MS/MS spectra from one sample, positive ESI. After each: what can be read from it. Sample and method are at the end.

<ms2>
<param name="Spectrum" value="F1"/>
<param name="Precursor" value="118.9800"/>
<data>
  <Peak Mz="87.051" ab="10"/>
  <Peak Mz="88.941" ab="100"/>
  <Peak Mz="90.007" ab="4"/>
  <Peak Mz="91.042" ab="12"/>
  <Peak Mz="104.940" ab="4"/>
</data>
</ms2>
Likely inorganic or metal-containing ion. A better scan would help confirm this. Confidence 0.78. Observed at 10.4 min.

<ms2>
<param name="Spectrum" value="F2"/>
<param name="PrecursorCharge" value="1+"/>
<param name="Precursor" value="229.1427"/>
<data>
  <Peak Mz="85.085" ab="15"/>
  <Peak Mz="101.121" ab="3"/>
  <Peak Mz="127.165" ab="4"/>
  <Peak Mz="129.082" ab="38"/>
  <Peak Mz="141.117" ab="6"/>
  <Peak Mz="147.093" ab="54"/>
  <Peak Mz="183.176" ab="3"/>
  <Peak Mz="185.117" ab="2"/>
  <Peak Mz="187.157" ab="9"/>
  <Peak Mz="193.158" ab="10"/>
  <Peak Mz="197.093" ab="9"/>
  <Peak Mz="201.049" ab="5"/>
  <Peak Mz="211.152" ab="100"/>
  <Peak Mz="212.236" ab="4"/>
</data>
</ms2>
Best ion formula, uncertain: C12H21O4+. A better scan would help confirm this. Much of the strong signal is not assigned to this ion. Observed at 10.4 min.

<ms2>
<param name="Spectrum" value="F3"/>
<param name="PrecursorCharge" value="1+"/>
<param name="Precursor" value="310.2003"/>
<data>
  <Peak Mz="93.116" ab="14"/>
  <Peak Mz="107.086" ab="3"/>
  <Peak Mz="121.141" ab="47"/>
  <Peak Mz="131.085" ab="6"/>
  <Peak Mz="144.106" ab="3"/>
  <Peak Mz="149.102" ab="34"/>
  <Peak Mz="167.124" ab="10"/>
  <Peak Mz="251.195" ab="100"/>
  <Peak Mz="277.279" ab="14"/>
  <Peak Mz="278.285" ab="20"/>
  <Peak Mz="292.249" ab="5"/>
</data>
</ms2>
Best ion formula, uncertain: C15H29NNaO4+. This ion alone may not settle the call. Much of the strong signal is not assigned to this ion. Observed at 10.4 min.

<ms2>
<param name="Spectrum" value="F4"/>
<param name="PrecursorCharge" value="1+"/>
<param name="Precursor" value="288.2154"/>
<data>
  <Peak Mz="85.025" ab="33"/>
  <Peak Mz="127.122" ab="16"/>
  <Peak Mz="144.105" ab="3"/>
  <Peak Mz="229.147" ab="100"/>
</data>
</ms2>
Best ion formula, uncertain: C15H30NO4+. A better scan would help confirm this. Much of the strong signal is not assigned to this ion. Observed at 10.4 min.

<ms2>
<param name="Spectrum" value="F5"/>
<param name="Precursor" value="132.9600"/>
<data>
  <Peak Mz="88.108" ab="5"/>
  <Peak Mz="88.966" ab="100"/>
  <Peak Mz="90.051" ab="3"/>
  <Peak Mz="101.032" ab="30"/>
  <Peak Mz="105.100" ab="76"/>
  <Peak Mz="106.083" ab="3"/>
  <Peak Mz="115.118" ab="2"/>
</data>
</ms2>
Likely inorganic or metal-containing ion. A better scan would help confirm this. Confidence 0.78. Observed at 10.4 min.

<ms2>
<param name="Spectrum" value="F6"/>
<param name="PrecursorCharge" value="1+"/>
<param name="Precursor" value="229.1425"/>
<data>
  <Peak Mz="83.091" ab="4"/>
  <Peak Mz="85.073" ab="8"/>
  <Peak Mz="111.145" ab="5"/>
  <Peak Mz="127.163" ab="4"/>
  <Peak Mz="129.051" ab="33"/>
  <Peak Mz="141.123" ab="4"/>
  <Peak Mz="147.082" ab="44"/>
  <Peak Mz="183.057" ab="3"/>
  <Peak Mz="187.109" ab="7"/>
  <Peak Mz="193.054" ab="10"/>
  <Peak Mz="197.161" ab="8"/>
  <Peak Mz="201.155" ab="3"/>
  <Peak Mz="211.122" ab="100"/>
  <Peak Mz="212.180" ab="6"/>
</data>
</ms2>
Best ion formula, uncertain: C12H21O4+. A better scan would help confirm this. Much of the strong signal is not assigned to this ion. Observed at 10.4 min.

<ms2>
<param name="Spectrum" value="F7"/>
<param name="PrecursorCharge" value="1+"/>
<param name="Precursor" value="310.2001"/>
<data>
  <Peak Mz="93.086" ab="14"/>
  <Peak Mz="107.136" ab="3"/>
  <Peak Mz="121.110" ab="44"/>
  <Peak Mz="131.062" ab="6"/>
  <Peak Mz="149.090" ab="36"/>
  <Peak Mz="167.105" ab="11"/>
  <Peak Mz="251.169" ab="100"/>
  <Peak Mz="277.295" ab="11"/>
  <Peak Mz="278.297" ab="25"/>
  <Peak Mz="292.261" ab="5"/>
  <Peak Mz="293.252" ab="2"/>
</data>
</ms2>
Best ion formula, uncertain: C15H29NNaO4+. This ion alone may not settle the call. Much of the strong signal is not assigned to this ion. Observed at 10.4 min.

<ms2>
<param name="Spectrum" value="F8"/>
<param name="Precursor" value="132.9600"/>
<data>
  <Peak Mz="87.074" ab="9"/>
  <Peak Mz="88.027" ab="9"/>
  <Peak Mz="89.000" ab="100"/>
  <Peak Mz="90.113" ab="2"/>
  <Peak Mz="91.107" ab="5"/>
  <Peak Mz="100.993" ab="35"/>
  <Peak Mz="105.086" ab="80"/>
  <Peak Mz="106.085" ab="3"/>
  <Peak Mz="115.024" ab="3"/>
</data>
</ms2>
Likely inorganic or metal-containing ion. A better scan would help confirm this. Confidence 0.78. Observed at 10.4 min.

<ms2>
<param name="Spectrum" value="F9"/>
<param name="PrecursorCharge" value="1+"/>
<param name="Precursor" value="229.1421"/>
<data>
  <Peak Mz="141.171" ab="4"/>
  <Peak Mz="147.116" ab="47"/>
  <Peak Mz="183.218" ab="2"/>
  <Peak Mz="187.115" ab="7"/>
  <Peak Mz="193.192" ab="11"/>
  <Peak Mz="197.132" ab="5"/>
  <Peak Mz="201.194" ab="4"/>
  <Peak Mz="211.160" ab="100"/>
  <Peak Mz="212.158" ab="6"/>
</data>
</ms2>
Best ion formula, uncertain: C12H21O4+. A better scan would help confirm this. Much of the strong signal is not assigned to this ion. Observed at 10.5 min.

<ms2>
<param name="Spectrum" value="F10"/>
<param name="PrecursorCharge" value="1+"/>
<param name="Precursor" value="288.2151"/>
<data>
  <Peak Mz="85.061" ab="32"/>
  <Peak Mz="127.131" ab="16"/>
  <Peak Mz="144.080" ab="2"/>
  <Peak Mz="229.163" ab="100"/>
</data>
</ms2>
Best ion formula, uncertain: C15H30NO4+. A better scan would help confirm this. Much of the strong signal is not assigned to this ion. Observed at 10.5 min.

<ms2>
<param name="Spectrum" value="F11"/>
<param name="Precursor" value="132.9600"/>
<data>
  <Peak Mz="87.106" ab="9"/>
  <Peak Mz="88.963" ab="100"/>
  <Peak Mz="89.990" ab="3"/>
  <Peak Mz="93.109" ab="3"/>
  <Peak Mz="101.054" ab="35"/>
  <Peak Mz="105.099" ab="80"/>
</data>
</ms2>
Likely inorganic or metal-containing ion. A better scan would help confirm this. Confidence 0.78. Observed at 10.5 min.

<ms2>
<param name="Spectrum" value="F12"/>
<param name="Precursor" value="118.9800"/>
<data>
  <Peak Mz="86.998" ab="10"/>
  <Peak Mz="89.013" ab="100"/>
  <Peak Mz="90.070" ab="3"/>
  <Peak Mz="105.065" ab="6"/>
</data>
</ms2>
Likely inorganic or metal-containing ion. A better scan would help confirm this. Confidence 0.78. Observed at 10.5 min.

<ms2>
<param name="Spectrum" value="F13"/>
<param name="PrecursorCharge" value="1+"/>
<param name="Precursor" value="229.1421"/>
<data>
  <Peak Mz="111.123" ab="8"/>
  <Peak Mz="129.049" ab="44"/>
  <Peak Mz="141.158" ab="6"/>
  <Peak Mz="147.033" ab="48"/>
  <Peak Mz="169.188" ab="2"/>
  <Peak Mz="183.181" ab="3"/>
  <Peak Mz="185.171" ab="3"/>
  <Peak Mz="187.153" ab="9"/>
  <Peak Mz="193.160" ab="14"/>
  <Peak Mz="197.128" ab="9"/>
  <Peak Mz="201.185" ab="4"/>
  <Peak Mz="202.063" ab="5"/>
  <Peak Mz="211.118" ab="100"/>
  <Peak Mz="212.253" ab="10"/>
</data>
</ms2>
Best ion formula, uncertain: C12H21O4+. A better scan would help confirm this. Much of the strong signal is not assigned to this ion. Observed at 10.5 min.

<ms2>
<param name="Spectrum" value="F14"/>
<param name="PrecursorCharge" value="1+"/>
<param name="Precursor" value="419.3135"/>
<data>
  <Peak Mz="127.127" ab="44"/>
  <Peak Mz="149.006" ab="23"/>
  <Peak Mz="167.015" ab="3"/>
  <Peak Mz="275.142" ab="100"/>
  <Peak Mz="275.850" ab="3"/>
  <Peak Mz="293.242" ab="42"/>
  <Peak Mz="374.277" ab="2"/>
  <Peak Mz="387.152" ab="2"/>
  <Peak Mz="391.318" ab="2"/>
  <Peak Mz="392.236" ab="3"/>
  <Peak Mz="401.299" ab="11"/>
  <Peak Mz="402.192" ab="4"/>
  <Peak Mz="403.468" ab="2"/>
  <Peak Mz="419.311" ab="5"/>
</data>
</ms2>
Best ion formula, uncertain: C26H43O4+. A better scan would help confirm this. Much of the strong signal is not assigned to this ion. Observed at 10.5 min.

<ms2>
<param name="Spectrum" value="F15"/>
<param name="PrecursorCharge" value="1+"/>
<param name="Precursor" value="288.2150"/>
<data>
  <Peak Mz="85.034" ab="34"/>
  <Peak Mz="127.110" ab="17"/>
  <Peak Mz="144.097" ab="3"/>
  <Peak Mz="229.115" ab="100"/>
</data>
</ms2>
Best ion formula, uncertain: C15H30NO4+. A better scan would help confirm this. Much of the strong signal is not assigned to this ion. Observed at 10.5 min.

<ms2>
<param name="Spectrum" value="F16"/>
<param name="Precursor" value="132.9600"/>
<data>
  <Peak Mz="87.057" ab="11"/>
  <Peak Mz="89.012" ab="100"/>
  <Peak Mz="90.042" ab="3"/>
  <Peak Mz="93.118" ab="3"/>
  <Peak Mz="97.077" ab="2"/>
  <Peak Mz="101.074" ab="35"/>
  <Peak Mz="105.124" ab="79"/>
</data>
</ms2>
Likely inorganic or metal-containing ion. A better scan would help confirm this. Confidence 0.78. Observed at 10.5 min.

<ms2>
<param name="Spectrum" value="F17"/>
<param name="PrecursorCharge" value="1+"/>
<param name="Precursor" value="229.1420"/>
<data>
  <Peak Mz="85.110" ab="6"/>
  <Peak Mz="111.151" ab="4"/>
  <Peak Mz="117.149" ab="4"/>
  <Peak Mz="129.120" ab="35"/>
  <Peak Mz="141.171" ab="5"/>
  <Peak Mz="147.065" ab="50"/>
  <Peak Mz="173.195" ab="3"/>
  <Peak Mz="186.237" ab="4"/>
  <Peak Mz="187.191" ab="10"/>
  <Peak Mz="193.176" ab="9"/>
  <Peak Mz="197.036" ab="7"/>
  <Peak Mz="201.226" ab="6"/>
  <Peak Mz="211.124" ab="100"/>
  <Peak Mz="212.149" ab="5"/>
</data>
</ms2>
Best ion formula, uncertain: C12H21O4+. A better scan would help confirm this. Much of the strong signal is not assigned to this ion. Observed at 10.5 min.

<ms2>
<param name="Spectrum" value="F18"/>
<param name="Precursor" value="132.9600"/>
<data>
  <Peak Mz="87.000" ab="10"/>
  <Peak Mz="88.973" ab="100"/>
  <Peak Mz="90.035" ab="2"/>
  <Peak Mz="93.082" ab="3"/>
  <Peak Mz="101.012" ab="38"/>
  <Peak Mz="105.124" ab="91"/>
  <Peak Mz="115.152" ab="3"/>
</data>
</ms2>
Likely inorganic or metal-containing ion. A better scan would help confirm this. Confidence 0.78. Observed at 10.5 min.

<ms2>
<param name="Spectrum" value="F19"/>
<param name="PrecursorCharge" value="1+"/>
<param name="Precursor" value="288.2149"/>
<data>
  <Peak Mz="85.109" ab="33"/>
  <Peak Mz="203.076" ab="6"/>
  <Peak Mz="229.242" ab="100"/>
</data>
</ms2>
The ion is C15H30NO4+. A better scan would help confirm this. Much of the strong signal is not assigned to this ion. Observed at 10.5 min.

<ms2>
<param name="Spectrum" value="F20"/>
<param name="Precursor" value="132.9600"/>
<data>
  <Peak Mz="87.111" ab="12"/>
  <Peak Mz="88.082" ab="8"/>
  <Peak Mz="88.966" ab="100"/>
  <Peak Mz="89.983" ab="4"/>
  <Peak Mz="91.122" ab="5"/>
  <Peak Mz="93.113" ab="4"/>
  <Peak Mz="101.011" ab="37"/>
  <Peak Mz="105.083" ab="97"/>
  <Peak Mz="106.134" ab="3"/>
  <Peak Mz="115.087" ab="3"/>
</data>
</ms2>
Likely inorganic or metal-containing ion. A better scan would help confirm this. Confidence 0.78. Observed at 10.5 min.

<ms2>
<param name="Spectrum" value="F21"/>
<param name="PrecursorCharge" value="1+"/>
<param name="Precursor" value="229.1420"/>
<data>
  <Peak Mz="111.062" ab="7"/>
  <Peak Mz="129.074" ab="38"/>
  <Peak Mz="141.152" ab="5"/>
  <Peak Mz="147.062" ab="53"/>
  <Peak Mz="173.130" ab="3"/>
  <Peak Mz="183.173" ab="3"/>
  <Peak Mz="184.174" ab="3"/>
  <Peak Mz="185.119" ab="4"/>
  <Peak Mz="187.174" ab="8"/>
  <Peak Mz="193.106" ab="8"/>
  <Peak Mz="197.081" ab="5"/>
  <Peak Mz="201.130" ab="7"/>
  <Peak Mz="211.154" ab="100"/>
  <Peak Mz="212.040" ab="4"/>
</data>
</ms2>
Best ion formula, uncertain: C12H21O4+. A better scan would help confirm this. Much of the strong signal is not assigned to this ion. Observed at 10.5 min.

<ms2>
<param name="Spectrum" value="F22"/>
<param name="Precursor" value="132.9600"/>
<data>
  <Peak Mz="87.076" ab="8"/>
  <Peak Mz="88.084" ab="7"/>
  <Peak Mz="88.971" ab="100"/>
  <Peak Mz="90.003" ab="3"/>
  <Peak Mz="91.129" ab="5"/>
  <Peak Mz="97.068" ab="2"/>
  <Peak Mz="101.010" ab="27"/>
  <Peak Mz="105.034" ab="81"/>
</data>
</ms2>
Likely inorganic or metal-containing ion. A better scan would help confirm this. Confidence 0.78. Observed at 10.5 min.

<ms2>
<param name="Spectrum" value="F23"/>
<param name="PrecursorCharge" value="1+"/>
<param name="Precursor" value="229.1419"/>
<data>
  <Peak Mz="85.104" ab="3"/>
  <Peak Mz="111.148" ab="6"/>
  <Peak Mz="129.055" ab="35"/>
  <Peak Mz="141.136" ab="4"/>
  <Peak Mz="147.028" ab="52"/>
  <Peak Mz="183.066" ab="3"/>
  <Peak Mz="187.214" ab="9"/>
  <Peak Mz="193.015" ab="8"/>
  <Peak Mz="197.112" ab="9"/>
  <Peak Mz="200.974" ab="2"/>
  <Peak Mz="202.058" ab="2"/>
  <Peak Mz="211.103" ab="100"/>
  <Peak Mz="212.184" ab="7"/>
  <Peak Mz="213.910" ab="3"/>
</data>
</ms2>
Best ion formula, uncertain: C12H21O4+. A better scan would help confirm this. Much of the strong signal is not assigned to this ion. Observed at 10.5 min.

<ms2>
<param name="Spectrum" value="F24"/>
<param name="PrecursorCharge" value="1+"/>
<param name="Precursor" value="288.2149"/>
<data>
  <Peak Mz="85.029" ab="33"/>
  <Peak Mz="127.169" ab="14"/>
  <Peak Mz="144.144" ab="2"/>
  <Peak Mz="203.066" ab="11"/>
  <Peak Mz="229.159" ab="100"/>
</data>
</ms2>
Best ion formula, uncertain: C15H30NO4+. A better scan would help confirm this. Much of the strong signal is not assigned to this ion. Observed at 10.5 min.

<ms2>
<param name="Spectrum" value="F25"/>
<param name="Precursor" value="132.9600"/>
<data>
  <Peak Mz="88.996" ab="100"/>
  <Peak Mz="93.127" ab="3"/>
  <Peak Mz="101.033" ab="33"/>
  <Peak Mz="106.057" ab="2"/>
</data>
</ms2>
Likely inorganic or metal-containing ion. A better scan would help confirm this. Confidence 0.78. Observed at 10.5 min.

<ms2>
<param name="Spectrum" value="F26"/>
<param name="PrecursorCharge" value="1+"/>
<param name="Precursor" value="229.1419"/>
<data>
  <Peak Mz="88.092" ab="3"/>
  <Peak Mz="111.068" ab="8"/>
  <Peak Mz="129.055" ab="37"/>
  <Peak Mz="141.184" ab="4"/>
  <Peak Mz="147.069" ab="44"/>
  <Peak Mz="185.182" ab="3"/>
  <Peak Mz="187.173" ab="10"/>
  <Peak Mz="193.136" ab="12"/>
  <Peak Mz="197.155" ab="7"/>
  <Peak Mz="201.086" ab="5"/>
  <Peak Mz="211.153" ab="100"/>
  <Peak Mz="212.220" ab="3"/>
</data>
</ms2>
Best ion formula, uncertain: C12H21O4+. A better scan would help confirm this. Much of the strong signal is not assigned to this ion. Observed at 10.5 min.

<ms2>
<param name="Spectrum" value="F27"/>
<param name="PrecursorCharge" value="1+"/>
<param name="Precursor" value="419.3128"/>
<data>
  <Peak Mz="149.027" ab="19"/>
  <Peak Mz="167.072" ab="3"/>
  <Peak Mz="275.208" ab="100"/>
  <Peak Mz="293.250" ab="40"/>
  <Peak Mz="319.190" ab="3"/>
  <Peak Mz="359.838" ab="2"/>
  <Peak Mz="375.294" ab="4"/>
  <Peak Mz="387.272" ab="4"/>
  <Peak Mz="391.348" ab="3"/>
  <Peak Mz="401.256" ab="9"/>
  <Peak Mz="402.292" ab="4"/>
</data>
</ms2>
Best ion formula, uncertain: C26H43O4+. A better scan would help confirm this. Much of the strong signal is not assigned to this ion. Observed at 10.5 min.

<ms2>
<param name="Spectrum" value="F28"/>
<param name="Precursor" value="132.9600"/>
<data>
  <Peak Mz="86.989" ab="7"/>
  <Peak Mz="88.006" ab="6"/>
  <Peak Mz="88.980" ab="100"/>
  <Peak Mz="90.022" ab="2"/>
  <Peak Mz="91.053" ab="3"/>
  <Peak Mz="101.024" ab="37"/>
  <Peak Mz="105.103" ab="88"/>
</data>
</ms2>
Likely inorganic or metal-containing ion. A better scan would help confirm this. Confidence 0.78. Observed at 10.6 min.

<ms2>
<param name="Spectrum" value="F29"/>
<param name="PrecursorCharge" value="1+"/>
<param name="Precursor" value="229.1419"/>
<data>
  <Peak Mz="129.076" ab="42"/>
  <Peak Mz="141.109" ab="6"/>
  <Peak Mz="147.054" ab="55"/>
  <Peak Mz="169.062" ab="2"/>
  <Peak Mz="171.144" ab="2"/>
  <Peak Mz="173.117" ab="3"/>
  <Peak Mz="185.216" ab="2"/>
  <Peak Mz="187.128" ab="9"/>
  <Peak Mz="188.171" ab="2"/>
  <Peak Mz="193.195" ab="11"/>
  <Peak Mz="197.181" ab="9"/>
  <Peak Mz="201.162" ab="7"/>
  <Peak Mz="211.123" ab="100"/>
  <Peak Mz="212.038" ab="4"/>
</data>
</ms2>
Best ion formula, uncertain: C12H21O4+. A better scan would help confirm this. Much of the strong signal is not assigned to this ion. Observed at 10.6 min.

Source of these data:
Sample origin: Homo sapiens
MS platform: LTQ Orbitrap Velos (Thermo Scientific)
Study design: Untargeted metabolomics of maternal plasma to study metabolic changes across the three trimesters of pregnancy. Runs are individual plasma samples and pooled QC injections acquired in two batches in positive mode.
Material: maternal plasma
Title: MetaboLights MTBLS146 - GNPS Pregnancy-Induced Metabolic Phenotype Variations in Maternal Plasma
